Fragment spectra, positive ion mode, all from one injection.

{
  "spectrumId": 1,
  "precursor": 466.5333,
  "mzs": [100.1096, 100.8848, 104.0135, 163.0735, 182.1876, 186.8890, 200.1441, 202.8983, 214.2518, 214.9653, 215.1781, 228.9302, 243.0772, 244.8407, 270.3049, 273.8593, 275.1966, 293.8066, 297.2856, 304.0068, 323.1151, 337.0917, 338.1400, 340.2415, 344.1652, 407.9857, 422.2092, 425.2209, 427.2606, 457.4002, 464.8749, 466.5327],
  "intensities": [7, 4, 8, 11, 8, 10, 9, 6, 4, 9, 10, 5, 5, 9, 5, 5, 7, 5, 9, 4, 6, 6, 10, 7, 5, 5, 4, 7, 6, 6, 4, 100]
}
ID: Best ion formula, uncertain: C32H68N+. tR 9.3 min.

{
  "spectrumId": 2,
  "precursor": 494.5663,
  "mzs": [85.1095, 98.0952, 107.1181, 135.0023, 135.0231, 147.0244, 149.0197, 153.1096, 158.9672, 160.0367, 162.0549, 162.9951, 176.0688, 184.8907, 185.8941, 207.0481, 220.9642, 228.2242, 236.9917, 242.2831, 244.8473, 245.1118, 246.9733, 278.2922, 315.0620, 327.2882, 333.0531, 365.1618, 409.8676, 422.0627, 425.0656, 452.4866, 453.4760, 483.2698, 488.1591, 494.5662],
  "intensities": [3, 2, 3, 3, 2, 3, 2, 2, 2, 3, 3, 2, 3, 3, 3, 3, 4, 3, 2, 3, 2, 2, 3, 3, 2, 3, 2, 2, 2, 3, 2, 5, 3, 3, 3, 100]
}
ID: Best ion formula, uncertain: C34H72N+. tR 10.7 min.

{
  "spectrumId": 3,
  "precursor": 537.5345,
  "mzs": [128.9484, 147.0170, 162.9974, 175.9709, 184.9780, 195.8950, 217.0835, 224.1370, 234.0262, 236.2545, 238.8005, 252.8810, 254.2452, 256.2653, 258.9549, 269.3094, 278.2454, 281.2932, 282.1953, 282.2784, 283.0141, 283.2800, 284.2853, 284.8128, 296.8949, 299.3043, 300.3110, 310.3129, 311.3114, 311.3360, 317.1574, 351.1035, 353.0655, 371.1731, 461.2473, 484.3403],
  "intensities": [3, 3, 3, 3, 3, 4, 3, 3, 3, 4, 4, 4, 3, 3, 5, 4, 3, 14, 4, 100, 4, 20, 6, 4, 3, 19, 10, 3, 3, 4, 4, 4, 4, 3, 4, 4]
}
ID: Ion C34H69N2O2+, likely [M+H]+ of C34H68N2O2; structure open. A better scan would help confirm this. tR 10.6 min.
Chance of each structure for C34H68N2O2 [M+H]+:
  N-[2-(hexadecanoylamino)ethyl]hexadecanamide, CCCCCCCCCCCCCCCC(=O)NCCNC(=O)CCCCCCCCCCCCCCC (22%)
  2-hexyl-N-[2-(2-hexyldecanoylamino)ethyl]decanamide, CCCCCCCCC(CCCCCC)C(=O)NCCNC(=O)C(CCCCCC)CCCCCCCC (3%)
  other (75%)
Assigned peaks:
  281.2932: C18H37N2+
  282.2784: C18H36NO+
  299.3043: C18H39N2O+

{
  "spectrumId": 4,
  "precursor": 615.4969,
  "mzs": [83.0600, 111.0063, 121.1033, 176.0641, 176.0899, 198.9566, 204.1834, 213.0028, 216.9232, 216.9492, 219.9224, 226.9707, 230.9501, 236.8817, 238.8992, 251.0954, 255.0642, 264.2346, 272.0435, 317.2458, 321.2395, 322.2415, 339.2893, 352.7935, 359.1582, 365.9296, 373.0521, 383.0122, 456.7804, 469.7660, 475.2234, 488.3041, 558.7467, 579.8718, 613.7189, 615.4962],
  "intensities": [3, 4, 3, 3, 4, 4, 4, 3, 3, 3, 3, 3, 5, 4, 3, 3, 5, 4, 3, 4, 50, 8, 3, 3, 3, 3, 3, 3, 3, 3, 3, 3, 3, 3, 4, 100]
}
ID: Best ion formula, uncertain: C39H67O5+. tR 11.5 min.

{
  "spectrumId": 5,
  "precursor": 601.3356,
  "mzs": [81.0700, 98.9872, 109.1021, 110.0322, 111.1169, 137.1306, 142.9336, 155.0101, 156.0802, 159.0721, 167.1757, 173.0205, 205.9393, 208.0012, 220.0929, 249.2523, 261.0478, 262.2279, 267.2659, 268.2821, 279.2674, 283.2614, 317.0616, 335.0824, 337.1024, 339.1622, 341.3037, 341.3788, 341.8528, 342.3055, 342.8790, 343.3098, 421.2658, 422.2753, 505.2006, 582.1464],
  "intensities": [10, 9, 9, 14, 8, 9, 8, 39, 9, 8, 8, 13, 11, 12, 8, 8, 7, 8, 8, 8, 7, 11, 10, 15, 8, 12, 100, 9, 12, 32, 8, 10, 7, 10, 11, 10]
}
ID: Tentatively the lipid LPI 18:0 (C27H53O12P, [M+H]+). tR 7.2 min.
Assigned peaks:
  81.0700: C6H9+
  109.1021: C8H13+
  111.1169: C8H15+
  155.0101: C3H8O5P+
  173.0205: C3H10O6P+
  279.2674: C19H35O+
  283.2614: C18H35O2+
  341.3037: C21H41O3+
  341.3788: C23H49O+

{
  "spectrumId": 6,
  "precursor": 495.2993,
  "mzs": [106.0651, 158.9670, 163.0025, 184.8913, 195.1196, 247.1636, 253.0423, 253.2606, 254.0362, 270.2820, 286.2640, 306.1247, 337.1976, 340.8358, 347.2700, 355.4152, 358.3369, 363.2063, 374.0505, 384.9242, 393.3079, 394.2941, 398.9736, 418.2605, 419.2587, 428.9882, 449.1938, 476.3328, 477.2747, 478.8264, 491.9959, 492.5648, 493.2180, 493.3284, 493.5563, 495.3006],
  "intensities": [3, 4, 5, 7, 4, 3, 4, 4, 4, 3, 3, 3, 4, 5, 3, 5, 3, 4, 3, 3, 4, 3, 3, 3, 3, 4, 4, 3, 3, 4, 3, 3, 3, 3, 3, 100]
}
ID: The ion is C29H45NaO3P+. This ion alone may not settle the call. tR 9.7 min.

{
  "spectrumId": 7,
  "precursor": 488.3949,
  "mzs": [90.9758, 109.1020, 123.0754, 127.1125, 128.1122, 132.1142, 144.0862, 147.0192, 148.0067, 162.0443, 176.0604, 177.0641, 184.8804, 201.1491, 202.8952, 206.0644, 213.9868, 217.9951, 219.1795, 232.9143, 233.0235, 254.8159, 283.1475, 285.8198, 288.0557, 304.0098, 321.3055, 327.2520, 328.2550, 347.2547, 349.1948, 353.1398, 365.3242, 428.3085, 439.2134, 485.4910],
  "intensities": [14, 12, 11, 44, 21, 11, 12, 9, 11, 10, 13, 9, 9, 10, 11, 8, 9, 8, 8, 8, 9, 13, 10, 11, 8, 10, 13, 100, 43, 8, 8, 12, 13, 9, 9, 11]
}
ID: Best ion formula, uncertain: C27H54NO6+. tR 10.3 min.

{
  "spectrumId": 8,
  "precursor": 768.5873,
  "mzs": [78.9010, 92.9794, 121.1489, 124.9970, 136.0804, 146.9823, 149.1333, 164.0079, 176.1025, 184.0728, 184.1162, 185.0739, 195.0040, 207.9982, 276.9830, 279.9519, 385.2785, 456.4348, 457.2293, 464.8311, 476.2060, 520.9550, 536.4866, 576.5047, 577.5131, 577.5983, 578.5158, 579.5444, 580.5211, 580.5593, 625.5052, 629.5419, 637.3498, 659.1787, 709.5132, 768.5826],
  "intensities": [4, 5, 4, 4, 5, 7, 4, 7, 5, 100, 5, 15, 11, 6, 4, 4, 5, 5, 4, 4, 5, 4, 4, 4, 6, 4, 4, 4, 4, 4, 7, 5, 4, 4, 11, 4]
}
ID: Likely the lipid PC O-36:4 (C44H82NO7P, [M+H]+). tR 8.7 min.
Assigned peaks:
  184.0728: C5H15NO4P+
  195.0040: C5H8O6P+
  709.5132: C41H74O7P+
  768.5826: C44H83NO7P+ (precursor)

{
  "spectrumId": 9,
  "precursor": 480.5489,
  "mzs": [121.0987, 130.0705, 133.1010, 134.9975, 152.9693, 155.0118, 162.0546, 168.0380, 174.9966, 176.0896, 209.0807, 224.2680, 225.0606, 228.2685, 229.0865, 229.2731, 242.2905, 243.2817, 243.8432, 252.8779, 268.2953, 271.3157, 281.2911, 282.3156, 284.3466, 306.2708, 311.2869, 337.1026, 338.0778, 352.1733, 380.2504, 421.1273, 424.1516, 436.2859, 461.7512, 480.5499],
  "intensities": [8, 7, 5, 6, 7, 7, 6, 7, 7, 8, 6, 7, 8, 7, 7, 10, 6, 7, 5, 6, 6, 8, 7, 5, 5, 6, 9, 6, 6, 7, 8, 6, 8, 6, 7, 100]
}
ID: Best ion formula, uncertain: C33H70N+. tR 9.6 min.

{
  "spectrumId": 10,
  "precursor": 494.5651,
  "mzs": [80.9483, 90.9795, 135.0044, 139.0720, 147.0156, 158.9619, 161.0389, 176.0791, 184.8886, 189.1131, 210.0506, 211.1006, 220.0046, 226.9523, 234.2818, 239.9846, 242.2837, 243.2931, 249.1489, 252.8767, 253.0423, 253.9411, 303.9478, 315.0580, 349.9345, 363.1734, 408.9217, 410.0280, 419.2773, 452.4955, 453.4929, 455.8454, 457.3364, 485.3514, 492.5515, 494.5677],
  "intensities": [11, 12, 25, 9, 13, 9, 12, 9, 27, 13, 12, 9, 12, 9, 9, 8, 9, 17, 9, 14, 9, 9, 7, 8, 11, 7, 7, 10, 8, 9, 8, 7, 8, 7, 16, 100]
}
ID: Best ion formula, uncertain: C34H72N+. Much of the strong signal is not assigned to this ion. tR 10.6 min.

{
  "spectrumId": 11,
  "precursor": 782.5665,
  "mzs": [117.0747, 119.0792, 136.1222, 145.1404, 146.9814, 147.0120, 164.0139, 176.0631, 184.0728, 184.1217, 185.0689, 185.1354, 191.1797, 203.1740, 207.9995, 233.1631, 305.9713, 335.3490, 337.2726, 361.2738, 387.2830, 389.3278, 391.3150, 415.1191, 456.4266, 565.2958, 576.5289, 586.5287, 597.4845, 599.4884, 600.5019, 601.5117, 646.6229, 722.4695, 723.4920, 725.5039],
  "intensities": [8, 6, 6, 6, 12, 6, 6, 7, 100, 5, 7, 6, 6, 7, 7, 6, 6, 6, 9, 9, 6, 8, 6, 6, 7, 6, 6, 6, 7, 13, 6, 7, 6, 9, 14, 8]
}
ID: Likely the lipid PC 36:4 (C44H80NO8P, [M+H]+). tR 9.7 min.
Assigned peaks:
  184.0728: C5H15NO4P+
  191.1797: C14H23+
  207.9995: C5H7NO6P+
  337.2726: C21H37O3+
  361.2738: C23H37O3+
  389.3278: C22H45O5+
  586.5287: C35H73NO3P+
  723.4920: C41H72O8P+

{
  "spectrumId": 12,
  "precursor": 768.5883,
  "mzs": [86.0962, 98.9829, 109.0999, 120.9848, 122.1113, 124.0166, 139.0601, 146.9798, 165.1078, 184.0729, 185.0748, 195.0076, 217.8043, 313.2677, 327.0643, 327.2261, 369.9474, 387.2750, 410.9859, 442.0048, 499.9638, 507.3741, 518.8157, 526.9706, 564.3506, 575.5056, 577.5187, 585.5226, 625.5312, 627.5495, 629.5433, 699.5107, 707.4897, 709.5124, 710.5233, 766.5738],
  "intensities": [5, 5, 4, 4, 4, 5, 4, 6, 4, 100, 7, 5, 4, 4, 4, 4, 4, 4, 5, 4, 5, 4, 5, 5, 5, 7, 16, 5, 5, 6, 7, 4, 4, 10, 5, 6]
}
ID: Ion C44H83NO7P+, likely [M+H]+ of C44H82NO7P; structure open. tR 8.6 min.
Assigned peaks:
  86.0962: C5H12N+
  124.0166: C2H7NO3P+
  184.0729: C5H15NO4P+
  575.5056: C37H67O4+
  577.5187: C37H69O4+
  585.5226: C39H69O3+
  625.5312: C38H74O4P+
  627.5495: C38H76O4P+
  709.5124: C41H74O7P+

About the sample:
Species: Homo sapiens
Mass spectrometer: maXis
Preparation in this study: Sputum thawed, extracted with ethyl acetate/methanol or ethanol, diluted in methanol with ampicillin standard; UPLC Kinetex C18 column, 0.1% formic acid water/acetonitrile gradient, Bruker maXis impact qTOF.
Method: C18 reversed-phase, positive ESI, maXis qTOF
Material: sputum
Dataset: Cross Sectional CF Sputum Samples
